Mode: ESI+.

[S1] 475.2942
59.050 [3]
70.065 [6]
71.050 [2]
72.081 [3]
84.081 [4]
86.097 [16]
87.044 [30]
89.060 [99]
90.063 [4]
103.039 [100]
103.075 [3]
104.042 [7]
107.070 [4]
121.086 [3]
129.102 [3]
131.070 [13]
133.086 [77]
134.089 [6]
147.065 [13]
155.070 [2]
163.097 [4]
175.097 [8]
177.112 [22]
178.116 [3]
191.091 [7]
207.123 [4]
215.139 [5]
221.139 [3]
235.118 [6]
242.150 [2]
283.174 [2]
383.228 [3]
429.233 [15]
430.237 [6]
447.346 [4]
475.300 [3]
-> Ion C20H44NO11+, likely [M+NH4]+ of C20H40O11; structure open. What was isolated is the M+1 isotope of that ion. (p = 0.83). RT 2.6 min.

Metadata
Source: Homo sapiens
Instrument: Q Exactive
Study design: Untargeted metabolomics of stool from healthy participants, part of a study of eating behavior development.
Run details: clinical group: healthy; method: C18 RP-UHPLC, Q Exactive, positive mode; material: stool; extract: ethanol-water (9:1)
Project: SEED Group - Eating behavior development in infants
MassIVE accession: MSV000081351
